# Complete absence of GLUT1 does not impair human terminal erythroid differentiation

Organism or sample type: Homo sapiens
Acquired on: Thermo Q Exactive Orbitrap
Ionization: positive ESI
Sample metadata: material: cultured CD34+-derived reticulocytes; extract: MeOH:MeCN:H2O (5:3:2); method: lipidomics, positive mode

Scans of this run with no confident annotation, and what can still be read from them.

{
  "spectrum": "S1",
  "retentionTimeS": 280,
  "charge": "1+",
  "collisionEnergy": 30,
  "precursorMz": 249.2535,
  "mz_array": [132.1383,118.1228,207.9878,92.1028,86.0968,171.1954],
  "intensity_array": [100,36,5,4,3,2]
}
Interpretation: No formula scored well. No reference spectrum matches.

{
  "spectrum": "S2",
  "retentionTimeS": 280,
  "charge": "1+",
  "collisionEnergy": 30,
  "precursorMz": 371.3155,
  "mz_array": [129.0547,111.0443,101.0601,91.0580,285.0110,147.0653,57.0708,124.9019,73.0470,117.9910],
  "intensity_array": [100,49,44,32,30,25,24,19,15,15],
  "assignment": ["C6H9O3+","C6H7O2+","C5H9O2+","","","C6H11O4+","C4H9+ (piece *CCCC)","","",""]
}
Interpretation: [M+H]+ of C22H42O4, probably Di(2-ethylhexyl) adipate, CCCCC(CC)COC(=O)CCCCC(=O)OCC(CC)CCCC. Likely class: Fatty Acyls. The spectrum may be mixed.
Possible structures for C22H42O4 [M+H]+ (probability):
- Di(2-ethylhexyl) adipate, CCCCC(CC)COC(=O)CCCCC(=O)OCC(CC)CCCC 72%
- Dioctyl adipate, CCCCCCCCOC(=O)CCCCC(=O)OCCCCCCCC 7%
- other 21%

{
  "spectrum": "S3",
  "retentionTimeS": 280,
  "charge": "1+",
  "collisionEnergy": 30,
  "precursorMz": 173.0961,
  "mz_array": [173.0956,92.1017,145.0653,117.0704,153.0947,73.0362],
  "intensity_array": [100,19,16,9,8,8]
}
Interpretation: Best ion formula, uncertain: C12H13O+. May be an in-source fragment. The spectrum may be mixed.

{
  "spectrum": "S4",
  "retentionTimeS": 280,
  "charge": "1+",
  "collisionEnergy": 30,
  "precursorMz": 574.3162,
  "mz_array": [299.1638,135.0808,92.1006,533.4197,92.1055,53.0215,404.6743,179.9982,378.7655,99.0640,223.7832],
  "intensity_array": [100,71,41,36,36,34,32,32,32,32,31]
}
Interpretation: Best ion formula, uncertain: C35H44NO6+. This scan alone may not settle the call. Much of the strong signal is not assigned to this ion.

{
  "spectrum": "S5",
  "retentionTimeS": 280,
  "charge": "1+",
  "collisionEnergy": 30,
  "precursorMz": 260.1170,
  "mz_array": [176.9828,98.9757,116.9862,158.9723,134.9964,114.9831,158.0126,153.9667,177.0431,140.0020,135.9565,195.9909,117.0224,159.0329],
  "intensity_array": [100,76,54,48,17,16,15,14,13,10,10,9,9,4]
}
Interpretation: Likely calcium adduct ion: CaC10H22NO4+. The spectrum may be mixed.

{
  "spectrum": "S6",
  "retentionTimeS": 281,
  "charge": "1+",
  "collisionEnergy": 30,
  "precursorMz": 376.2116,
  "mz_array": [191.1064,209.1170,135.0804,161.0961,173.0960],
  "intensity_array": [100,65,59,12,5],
  "assignment": ["C12H15O2+ (piece *C(C)(C)c1ccc(OCC2CO2)cc1)","C12H17O3+ (piece *C(C)(C)c1ccc(OCC(O)CO)cc1)","C9H11O+","C11H13O+","C12H13O+"]
}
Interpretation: [M+NH4]+ of C21H26O5, probably Bisphenol A (2,3-dihydroxypropyl) glycidyl ether, CC(C)(c1ccc(OCC(O)CO)cc1)c1ccc(OCC2CO2)cc1.
Possible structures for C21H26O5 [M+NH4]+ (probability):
- Bisphenol A (2,3-dihydroxypropyl) glycidyl ether, CC(C)(c1ccc(OCC(O)CO)cc1)c1ccc(OCC2CO2)cc1 88%
- other 12%

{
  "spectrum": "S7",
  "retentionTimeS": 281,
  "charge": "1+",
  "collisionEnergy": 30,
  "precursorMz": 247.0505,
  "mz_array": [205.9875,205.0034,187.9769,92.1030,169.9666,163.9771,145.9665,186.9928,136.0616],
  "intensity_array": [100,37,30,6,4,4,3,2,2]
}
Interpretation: Likely inorganic or metal-containing ion.

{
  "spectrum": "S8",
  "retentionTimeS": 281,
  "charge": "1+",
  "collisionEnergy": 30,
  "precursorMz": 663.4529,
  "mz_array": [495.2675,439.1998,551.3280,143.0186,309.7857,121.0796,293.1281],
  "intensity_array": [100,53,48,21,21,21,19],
  "assignment": ["C30H40O4P+","","C34H48O4P+","","","",""]
}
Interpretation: Likely Tris(2,4-di-tert-butylphenyl)phosphate, CC(C)(C)c1ccc(OP(=O)(Oc2ccc(C(C)(C)C)cc2C(C)(C)C)Oc2ccc(C(C)(C)C)cc2C(C)(C)C)c(C(C)(C)C)c1 or a close isomer (C42H63O4P, [M+H]+). This scan alone may not settle the call.
Possible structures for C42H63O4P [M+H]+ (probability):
- Tris(2,4-di-tert-butylphenyl)phosphate, CC(C)(C)c1ccc(OP(=O)(Oc2ccc(C(C)(C)C)cc2C(C)(C)C)Oc2ccc(C(C)(C)C)cc2C(C)(C)C)c(C(C)(C)C)c1 46%
- other 54%

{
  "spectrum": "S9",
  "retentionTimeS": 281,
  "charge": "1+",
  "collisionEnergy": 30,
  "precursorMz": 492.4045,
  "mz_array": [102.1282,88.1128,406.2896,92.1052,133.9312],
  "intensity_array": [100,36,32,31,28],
  "assignment": ["C6H16N+","C5H14N+","","",""]
}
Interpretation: Best ion formula, uncertain: C30H54NO4+.

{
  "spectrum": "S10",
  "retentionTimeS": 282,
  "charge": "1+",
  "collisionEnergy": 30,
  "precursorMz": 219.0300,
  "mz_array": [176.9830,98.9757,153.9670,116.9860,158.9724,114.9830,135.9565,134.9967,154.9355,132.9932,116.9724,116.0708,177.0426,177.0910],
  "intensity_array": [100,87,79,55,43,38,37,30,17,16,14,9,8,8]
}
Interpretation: Likely inorganic or metal-containing ion. The spectrum may be mixed.

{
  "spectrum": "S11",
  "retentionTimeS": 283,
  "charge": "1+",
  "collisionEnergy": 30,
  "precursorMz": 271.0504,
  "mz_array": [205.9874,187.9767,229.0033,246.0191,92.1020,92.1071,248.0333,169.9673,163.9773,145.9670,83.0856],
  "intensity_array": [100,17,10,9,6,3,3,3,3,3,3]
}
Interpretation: Likely inorganic or metal-containing ion.

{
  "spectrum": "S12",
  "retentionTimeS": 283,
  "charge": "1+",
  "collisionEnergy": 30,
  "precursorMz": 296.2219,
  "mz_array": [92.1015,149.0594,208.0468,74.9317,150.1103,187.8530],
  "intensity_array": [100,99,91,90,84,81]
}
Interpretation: Best ion formula, uncertain: C17H30NO3+. This scan alone may not settle the call. Much of the strong signal is not assigned to this ion.

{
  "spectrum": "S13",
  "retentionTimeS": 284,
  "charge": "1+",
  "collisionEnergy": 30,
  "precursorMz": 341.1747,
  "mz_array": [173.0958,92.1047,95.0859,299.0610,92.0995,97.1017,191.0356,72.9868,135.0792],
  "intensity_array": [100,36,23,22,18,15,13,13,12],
  "assignment": ["C12H13O+","","C7H11+","","","C7H13+","","",""]
}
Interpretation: Best ion formula, uncertain: C21H25O4+. This scan alone may not settle the call. The spectrum may be mixed.

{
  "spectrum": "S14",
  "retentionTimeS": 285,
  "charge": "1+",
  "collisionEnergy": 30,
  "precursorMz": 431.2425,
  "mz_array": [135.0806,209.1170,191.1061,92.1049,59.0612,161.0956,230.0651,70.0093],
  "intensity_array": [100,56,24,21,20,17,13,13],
  "assignment": ["C9H11O+","C12H17O3+","","","","","",""]
}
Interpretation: Best ion formula, uncertain: C25H35O6+. This ion alone may not settle the call.

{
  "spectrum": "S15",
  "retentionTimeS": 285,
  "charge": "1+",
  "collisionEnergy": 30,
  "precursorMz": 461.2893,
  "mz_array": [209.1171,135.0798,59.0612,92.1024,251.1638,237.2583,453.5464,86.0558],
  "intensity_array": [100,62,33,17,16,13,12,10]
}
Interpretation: Best ion formula, uncertain: C27H41O6+. This ion alone may not settle the call.

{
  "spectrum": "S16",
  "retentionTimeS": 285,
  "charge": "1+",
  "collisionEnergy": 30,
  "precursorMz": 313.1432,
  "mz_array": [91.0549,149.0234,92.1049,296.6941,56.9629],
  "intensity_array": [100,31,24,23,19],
  "assignment": ["C7H7+","C8H5O3+","","",""]
}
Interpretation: Likely Benzyl butyl phthalate, CCCCOC(=O)c1ccccc1C(=O)OCc1ccccc1 or a close isomer (C19H20O4, [M+H]+). The spectrum may be mixed.
Possible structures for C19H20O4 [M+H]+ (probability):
- Benzyl butyl phthalate, CCCCOC(=O)c1ccccc1C(=O)OCc1ccccc1 72%
- other 28%

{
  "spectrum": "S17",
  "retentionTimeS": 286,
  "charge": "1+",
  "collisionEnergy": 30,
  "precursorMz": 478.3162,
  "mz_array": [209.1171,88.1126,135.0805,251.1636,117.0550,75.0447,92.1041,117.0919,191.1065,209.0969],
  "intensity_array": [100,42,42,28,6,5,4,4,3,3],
  "assignment": ["C12H17O3+","","C9H11O+","","C5H9O3+","C3H7O2+","","","",""]
}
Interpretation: Best ion formula, uncertain: C27H44NO6+.

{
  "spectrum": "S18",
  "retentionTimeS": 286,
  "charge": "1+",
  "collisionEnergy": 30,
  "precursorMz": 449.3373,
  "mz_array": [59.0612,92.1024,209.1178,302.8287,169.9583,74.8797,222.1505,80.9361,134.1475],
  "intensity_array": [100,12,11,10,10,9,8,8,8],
  "assignment": ["C2H7N2+","","C12H17O3+","","","","C13H20NO2+","",""]
}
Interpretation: Best ion formula, uncertain: C26H45N2O4+.

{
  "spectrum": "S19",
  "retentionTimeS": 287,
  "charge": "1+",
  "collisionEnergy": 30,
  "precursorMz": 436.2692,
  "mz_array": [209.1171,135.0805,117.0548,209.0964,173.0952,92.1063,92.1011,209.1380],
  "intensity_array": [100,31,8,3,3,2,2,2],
  "assignment": ["C12H17O3+","C9H11O+","C5H9O3+","","","","",""]
}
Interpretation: [M+NH4]+ of C24H34O6, probably CC(C)OCC(O)COc1ccc(C(C)(C)c2ccc(OCC(O)CO)cc2)cc1. Likely class: Benzene and substituted derivatives.
Possible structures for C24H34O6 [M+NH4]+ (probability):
- CC(C)OCC(O)COc1ccc(C(C)(C)c2ccc(OCC(O)CO)cc2)cc1 78%
- other 22%

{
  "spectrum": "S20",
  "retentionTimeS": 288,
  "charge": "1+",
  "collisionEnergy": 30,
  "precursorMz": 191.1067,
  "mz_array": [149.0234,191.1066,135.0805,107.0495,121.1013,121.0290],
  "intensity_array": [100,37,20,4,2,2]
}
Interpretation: The ion is C12H15O2+. This ion alone may not settle the call. Much of the strong signal is not assigned to this ion.

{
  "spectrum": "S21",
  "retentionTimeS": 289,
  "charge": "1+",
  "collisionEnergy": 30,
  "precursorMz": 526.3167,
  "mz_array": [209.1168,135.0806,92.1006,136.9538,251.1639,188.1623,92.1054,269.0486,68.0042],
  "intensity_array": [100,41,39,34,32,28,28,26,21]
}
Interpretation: Best ion formula, uncertain: C31H44NO6+.

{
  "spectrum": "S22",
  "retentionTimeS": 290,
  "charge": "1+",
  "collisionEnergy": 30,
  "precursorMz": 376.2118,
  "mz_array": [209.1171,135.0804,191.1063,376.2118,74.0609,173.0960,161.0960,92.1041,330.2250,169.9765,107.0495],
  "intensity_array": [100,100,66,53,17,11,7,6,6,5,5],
  "assignment": ["C12H17O3+ (piece *C(C)(C)c1ccc(OCC(O)CO)cc1)","C9H11O+","C12H15O2+ (piece *C(C)(C)c1ccc(OCC2CO2)cc1)","C21H30NO5+ precursor","","C12H13O+","C11H13O+","","","","C7H7O+"]
}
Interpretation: [M+NH4]+ of C21H26O5, probably Bisphenol A (2,3-dihydroxypropyl) glycidyl ether, CC(C)(c1ccc(OCC(O)CO)cc1)c1ccc(OCC2CO2)cc1. Likely class: Benzene and substituted derivatives.
Possible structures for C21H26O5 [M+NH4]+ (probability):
- Bisphenol A (2,3-dihydroxypropyl) glycidyl ether, CC(C)(c1ccc(OCC(O)CO)cc1)c1ccc(OCC2CO2)cc1 88%
- other 12%

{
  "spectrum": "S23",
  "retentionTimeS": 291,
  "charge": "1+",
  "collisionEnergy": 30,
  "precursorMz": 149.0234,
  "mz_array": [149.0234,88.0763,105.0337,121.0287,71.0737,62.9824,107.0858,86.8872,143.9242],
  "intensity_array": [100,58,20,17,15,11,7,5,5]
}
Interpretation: The ion is C8H5O3+. This scan alone may not settle the call.

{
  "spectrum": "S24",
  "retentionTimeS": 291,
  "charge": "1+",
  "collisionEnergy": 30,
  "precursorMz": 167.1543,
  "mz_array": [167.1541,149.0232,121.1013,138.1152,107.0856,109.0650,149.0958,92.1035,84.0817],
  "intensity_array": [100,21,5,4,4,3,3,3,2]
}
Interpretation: The ion is C10H19N2+. This ion alone may not settle the call.

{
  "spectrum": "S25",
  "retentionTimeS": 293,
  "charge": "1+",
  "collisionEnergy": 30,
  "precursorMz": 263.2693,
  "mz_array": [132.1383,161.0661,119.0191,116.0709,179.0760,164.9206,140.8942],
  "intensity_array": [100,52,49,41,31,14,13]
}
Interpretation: The ion is C14H35N2O2+. This ion alone may not settle the call. The spectrum may be mixed.

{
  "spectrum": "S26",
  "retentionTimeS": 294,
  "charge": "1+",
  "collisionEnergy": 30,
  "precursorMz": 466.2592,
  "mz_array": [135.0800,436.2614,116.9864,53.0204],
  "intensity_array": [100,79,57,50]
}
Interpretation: The ion is C28H36NO5+. This scan alone may not settle the call.

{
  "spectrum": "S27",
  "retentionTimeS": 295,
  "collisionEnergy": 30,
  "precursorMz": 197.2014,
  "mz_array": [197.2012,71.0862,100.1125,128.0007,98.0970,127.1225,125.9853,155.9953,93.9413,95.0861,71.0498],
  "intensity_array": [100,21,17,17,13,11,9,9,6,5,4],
  "assignment": ["C12H25N2+ precursor","C5H11+","C6H14N+ (loss of C6H11N)","","C6H12N+ (loss of C6H13N)","C7H15N2+ (loss of C5H10)","","","","C7H11+",""]
}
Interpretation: Best ion formula, uncertain: C12H25N2+. This spectrum alone may not be enough to confirm it.

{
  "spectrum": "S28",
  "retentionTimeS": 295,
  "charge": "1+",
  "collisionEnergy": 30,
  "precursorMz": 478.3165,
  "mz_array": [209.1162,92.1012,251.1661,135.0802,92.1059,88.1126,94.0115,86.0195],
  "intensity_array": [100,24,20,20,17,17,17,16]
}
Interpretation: The ion is C27H44NO6+. This scan alone may not settle the call.

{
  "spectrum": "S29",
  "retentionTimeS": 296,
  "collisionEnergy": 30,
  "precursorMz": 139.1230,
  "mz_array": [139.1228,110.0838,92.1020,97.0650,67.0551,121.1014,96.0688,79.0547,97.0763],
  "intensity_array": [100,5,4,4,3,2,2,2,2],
  "assignment": ["C8H15N2+ precursor","","","","C5H7+ (loss of C3H8N2)","","","C6H7+ (loss of C2H8N2)","C5H9N2+ (loss of C3H6)"]
}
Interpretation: Best ion formula, uncertain: C8H15N2+.
Possible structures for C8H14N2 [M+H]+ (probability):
- 5-butylidene-2-methyl-1,4-dihydroimidazole, CCCC=C1CN=C(C)N1 20%
- 2-pent-1-en-3-yl-4,5-dihydro-1H-imidazole, C=CC(CC)C1=NCCN1 7%
- other 73%
